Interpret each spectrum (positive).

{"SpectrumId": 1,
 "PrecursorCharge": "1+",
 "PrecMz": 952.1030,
 "peaks": [[469.0394,1000,"C22H13O12+"],[495.0183,496],[439.0286,400,"C21H11O11+"],[277.0338,384,"C13H9O7+"],[303.0129,289],[535.0501,261,"C26H15O13+"],[455.0247,214,"C21H11O12+"],[505.0398,204,"C25H13O12+"],[451.0285,188],[517.0402,180],[493.0387,169,"C24H13O12+"],[437.0127,161],[633.0675,99],[276.0258,91],[523.0522,91],[615.0579,89],[553.0609,82,"C26H17O14+"],[489.0429,75],[195.0284,68,"C9H7O5+"],[275.0183,52,"C13H7O7+"],[507.0544,51,"C25H15O12+"],[463.0289,48]]}
Result: [M+NH4]+ of C41H26O26; a weak lead is Castalagin, O=C1OCC2OC(=O)c3cc(O)c(O)c(O)c3-c3c(O)c(O)c(O)c4c3C(=O)OC(C2OC(=O)c2cc(O)c(O)c(O)c2-c2c1cc(O)c(O)c2O)C1OC(=O)c2c-4c(O)c(O)c(O)c2C1O or something close to it. (p = 0.52). RT = 118 s.
Chance of each structure for C41H26O26 [M+NH4]+: Castalagin, O=C1OCC2OC(=O)c3cc(O)c(O)c(O)c3-c3c(O)c(O)c(O)c4c3C(=O)OC(C2OC(=O)c2cc(O)c(O)c(O)c2-c2c1cc(O)c(O)c2O)C1OC(=O)c2c-4c(O)c(O)c(O)c2C1O (38%); O=C1OCC2OC(=O)c3cc(O)c(O)c(O)c3-c3c(O)c(O)c(O)c4c3C(=O)OC(C2OC(=O)c2cc(O)c(O)c(O)c2-c2cc1c(O)c(O)c2O)C1OC(=O)c2c-4c(O)c(O)c(O)c2C1O (4%); O=C1OC2C(COC(=O)c3cc(O)c(O)c(O)c3-c3cc1c(O)c(O)c3O)OC(=O)c1cc(O)c(O)c(O)c1-c1c(O)c(O)c(O)c3c1C(=O)OC2C1OC(=O)c2c-3c(O)c(O)c(O)c2C1O (4%); other (54%)

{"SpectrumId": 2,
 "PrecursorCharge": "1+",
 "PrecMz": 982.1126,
 "peaks": [[303.0130,1000],[645.0704,628],[277.0337,382,"C13H9O7+"],[465.0075,202],[409.0172,162],[601.0840,148,"C27H21O16+"],[345.0227,138,"C16H9O9+"],[487.0287,129],[153.0179,122,"C7H5O4+"],[437.0119,106],[421.0180,97],[434.9947,78],[525.0256,76],[459.0341,73],[163.0023,64],[627.0643,64,"C28H19O17+"],[462.0248,62],[656.0996,60],[190.9984,55],[129.8751,54],[113.9367,48],[81.0738,46]]}
Result: C42H32NO27+; most likely C42H28O27 as [M+NH4]+. No structure assigned. (p = 0.81). RT = 124 s

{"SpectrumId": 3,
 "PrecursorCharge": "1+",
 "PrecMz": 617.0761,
 "peaks": [[345.0235,1000,"C16H9O9+"],[153.0179,280,"C7H5O4+"],[301.0336,161,"C15H9O7+"],[255.0494,97,"C11H11O7+"],[299.0195,73],[327.0117,45],[303.0127,38],[317.0287,37],[273.0391,35],[277.0328,34]]}
Result: C27H21O17+; most likely C27H20O17 as [M+H]+. No structure assigned. (p = 0.74). RT = 126 s

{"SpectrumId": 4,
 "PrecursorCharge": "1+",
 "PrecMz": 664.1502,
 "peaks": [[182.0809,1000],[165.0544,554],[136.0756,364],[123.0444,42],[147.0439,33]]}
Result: Tentative formulas, best first: C29H30NO17+ (100% of fragment height). Under C29H30NO17+: peaks explained: 182.0809 C9H12NO3+, 165.0544 C9H9O3+, 123.0444 C7H7O2+. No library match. RT = 137 s

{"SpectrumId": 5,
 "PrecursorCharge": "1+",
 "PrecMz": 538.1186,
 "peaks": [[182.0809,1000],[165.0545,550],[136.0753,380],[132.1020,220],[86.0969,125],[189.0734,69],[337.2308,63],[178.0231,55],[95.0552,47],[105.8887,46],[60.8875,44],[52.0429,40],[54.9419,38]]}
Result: By mass alone: 132.1020 C6H14NO2+, 86.0969 C5H12N+. No confident formula. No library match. RT = 138 s

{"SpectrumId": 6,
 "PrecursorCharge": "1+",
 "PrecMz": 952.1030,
 "peaks": [[469.0396,1000,"C22H13O12+"],[277.0338,995,"C13H9O7+"],[439.0289,877,"C21H11O11+"],[303.0130,788],[535.0497,744,"C26H15O13+"],[455.0237,725,"C21H11O12+"],[505.0396,679,"C25H13O12+"],[437.0123,677],[495.0184,605],[517.0399,599],[493.0400,486,"C24H13O12+"],[451.0285,385],[523.0513,215],[615.0624,193,"C27H19O17+"],[489.0449,183,"C25H13O11+"],[276.0265,169,"C13H8O7+•"],[633.0686,164],[507.0570,156,"C25H15O12+"],[467.0197,140],[463.0288,133],[553.0596,131,"C26H17O14+"],[275.0182,113,"C13H7O7+"]]}
Result: [M+NH4]+ of C41H26O26; a weak lead is Castalagin, O=C1OCC2OC(=O)c3cc(O)c(O)c(O)c3-c3c(O)c(O)c(O)c4c3C(=O)OC(C2OC(=O)c2cc(O)c(O)c(O)c2-c2c1cc(O)c(O)c2O)C1OC(=O)c2c-4c(O)c(O)c(O)c2C1O or something close to it. Likely class: Tannins. (p = 0.52). RT = 157 s.
Chance of each structure for C41H26O26 [M+NH4]+: Castalagin, O=C1OCC2OC(=O)c3cc(O)c(O)c(O)c3-c3c(O)c(O)c(O)c4c3C(=O)OC(C2OC(=O)c2cc(O)c(O)c(O)c2-c2c1cc(O)c(O)c2O)C1OC(=O)c2c-4c(O)c(O)c(O)c2C1O (38%); O=C1OCC2OC(=O)c3cc(O)c(O)c(O)c3-c3c(O)c(O)c(O)c4c3C(=O)OC(C2OC(=O)c2cc(O)c(O)c(O)c2-c2cc1c(O)c(O)c2O)C1OC(=O)c2c-4c(O)c(O)c(O)c2C1O (4%); O=C1OC2C(COC(=O)c3cc(O)c(O)c(O)c3-c3cc1c(O)c(O)c3O)OC(=O)c1cc(O)c(O)c(O)c1-c1c(O)c(O)c(O)c3c1C(=O)OC2C1OC(=O)c2c-3c(O)c(O)c(O)c2C1O (4%); other (54%)

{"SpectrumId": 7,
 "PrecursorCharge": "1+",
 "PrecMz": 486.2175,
 "peaks": [[115.0391,1000,"C5H7O3+"],[157.0858,315,"C8H13O3+"],[111.0804,262,"C7H11O+"],[133.0494,242,"C5H9O4+"],[87.0443,229,"C4H7O2+"],[97.0286,134,"C5H5O2+"],[139.0753,100,"C8H11O2+"],[93.0700,64,"C7H9+"],[145.0492,50,"C6H9O4+"],[226.1065,42,"C11H16NO4+"],[109.9335,41],[444.7678,39],[153.0178,39],[267.7073,38],[240.7746,37],[102.0280,35]]}
Result: C19H36NO13+; most likely C19H32O13 as [M+NH4]+. No structure assigned. (p = 0.72). RT = 178 s.
Chance of each structure for C19H32O13 [M+NH4]+: CC=C(C)C(=O)OCC(CO)OC1OC(COC2OCC(O)(CO)C2O)C(O)C(O)C1O (9%); CC=C(COC1OC(COC2OCC(O)(CO)C2O)C(O)C(O)C1O)C(CO)CC(=O)O (in silico) (4%); other (87%)

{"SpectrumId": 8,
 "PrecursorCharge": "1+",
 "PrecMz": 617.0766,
 "peaks": [[345.0235,1000,"C16H9O9+"],[153.0180,263,"C7H5O4+"],[301.0338,192,"C15H9O7+"],[255.0508,73,"C11H11O7+"],[317.0301,64,"C15H9O8+"],[327.0133,61],[303.0141,57],[299.0190,55],[345.0643,53],[337.1384,48],[337.1050,45],[305.0301,38],[337.2211,33],[601.4276,33],[368.1978,31],[426.6721,29],[61.9169,28],[172.1004,27],[55.9793,27]]}
Result: C27H21O17+; most likely C27H20O17 as [M+H]+. No structure assigned. (p = 0.73). RT = 182 s

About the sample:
Organism or sample type: Medinilla magnifica
Mass spectrometer: Orbitrap Fusion
Material: stem
Setting: botanical garden, adult live plants
Project: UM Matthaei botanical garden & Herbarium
Keywords: Plant peptides
Accession: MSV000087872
